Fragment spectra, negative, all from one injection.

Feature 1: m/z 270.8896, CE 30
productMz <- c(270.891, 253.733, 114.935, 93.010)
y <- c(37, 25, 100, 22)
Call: Likely inorganic or metal-containing ion. This scan alone may not settle the call. Confidence 0.78. Elutes at 0.6 min.

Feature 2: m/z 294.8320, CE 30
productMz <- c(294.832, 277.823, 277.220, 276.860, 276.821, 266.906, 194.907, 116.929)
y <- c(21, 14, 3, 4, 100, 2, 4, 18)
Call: Likely inorganic or metal-containing ion. Confidence 0.80. Elutes at 0.6 min.

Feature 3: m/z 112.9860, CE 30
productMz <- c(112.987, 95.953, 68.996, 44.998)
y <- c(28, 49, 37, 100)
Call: Composition C2F3O2-; not identified further. Much of the strong signal is not assigned to this ion. Elutes at 0.6 min.

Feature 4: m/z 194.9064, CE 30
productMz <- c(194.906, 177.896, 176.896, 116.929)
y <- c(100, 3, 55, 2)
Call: Likely inorganic or metal-containing ion. Confidence 0.80. Elutes at 0.6 min.

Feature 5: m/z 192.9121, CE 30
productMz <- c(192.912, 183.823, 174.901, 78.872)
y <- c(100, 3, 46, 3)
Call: Likely inorganic or metal-containing ion. This scan alone may not settle the call. Confidence 0.78. Elutes at 0.6 min.

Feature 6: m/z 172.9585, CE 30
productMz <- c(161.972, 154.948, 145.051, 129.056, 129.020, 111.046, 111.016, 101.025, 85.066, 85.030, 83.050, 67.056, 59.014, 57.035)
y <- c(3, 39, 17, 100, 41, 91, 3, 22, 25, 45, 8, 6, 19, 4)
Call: Best ion formula, uncertain: C5H2ClN2OS-. Possibly formed in the source. Much of the strong signal is not assigned to this ion. The spectrum may be mixed. Elutes at 0.6 min.

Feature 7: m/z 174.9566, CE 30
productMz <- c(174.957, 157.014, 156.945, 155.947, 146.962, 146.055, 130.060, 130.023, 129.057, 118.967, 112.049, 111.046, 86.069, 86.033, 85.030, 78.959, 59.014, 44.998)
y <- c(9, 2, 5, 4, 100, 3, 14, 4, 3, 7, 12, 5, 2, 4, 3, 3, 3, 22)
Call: Best ion formula, uncertain: CH5O6P2-. This scan alone may not settle the call. Confidence 0.67. Elutes at 0.6 min.
Assigned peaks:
174.957 CH5O6P2- precursor
146.962 H5O5P2-
44.998 CHO2-
Candidates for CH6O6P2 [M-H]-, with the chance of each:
0.32 Medronic acid, O=P(O)(O)CP(=O)(O)O
0.68 none of these

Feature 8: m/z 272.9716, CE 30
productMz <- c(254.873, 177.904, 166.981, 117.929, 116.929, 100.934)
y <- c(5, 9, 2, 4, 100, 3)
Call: Likely inorganic or metal-containing ion. Confidence 0.80. The spectrum may be mixed. Elutes at 0.6 min.

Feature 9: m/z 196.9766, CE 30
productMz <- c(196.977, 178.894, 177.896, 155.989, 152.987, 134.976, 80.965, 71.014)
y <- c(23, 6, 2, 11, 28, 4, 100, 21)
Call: Likely inorganic or metal-containing ion. Confidence 0.80. Elutes at 0.6 min.

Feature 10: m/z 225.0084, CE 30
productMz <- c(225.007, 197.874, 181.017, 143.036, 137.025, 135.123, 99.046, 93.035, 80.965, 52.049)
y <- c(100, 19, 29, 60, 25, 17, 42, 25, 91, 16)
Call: C6H9O7S-; most likely C6H10O7S as [M-H]-. No structure assigned. Confidence 0.85. Elutes at 0.6 min.
Assigned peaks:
225.007 C6H9O7S- precursor
143.036 C6H7O4-
99.046 C5H7O2-
93.035 C6H5O-
80.965 HO3S-
Candidates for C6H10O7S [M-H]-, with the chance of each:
0.13 2-(sulfomethyl)pentanedioic acid, O=C(O)CCC(CS(=O)(=O)O)C(=O)O
0.07 2-ethyl-2-sulfobutanedioic acid, CCC(CC(=O)O)(C(=O)O)S(=O)(=O)O
0.04 3-sulfohexanedioic acid, O=C(O)CCC(CC(=O)O)S(=O)(=O)O
0.76 none of these

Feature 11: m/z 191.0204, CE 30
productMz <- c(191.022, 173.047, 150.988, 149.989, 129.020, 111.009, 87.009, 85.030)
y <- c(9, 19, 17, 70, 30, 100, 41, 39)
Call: [M-H]- of C6H8O7, probably Citric acid, O=C(O)CC(O)(CC(=O)O)C(=O)O. Likely class: Carboxylic acids and derivatives. Confidence 0.89. Elutes at 0.6 min.
Assigned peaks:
191.022 C6H7O7- precursor
150.988 C3H3O7-
129.020 C5H5O4-
111.009 C5H3O3-
87.009 C3H3O3-
85.030 C4H5O2-
Candidates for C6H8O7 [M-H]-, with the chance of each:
0.89 Citric acid, O=C(O)CC(O)(CC(=O)O)C(=O)O
0.11 none of these

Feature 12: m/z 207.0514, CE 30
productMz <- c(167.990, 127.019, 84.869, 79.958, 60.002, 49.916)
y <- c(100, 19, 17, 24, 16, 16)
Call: Best ion formula, uncertain: C7H11O7-. This scan alone may not settle the call. Much of the strong signal is not assigned to this ion. Elutes at 0.6 min.

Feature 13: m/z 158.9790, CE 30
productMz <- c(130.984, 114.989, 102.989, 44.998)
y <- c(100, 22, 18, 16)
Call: Reads as magnesium adduct ion (MgC3H3O6-). Confidence 0.86. Elutes at 0.6 min.

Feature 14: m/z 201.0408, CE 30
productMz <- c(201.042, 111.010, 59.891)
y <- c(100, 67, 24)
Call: Composition C8H9O6-; not identified further. This scan alone may not settle the call. Confidence 0.96. Elutes at 0.6 min.
Assigned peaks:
201.042 C8H9O6- precursor
111.010 C5H3O3-
Candidates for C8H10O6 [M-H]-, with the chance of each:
0.25 2-(1,2-dihydroxypropyl)-1,3-dioxepine-4,7-dione, CC(O)C(O)C1OC(=O)C=CC(=O)O1
0.09 [5-(2-hydroxyethyl)-2-oxo-1,3-dioxol-4-yl]methyl acetate, CC(=O)OCc1oc(=O)oc1CCO
0.07 2-[2-(2-ethoxy-2-oxoethyl)-3-oxooxiran-2-yl]acetic acid, CCOC(=O)CC1(CC(=O)O)OC1=O
0.59 none of these

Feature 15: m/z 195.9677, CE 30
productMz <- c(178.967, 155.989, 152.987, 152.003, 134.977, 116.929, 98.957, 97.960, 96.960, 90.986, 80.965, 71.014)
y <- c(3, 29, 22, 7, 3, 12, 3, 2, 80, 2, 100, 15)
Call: Likely multiply charged ion. Another ion of the same compound would help confirm this. Confidence 0.90. The spectrum may be mixed. Elutes at 0.7 min.

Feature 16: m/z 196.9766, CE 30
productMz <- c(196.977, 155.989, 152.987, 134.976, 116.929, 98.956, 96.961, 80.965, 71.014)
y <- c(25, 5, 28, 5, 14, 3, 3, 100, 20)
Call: Likely inorganic or metal-containing ion. Confidence 0.80. Elutes at 0.7 min.

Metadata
Mass spectrometer: Thermo Orbitrap Exploris 120
Study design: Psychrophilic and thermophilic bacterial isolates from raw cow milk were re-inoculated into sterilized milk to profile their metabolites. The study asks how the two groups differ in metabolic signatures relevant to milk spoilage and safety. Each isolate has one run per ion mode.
Material: sterilized milk culture
Strain: isolate FR1
Treatment: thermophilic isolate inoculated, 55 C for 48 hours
Method: negative ion mode
Group: thermophile
Title: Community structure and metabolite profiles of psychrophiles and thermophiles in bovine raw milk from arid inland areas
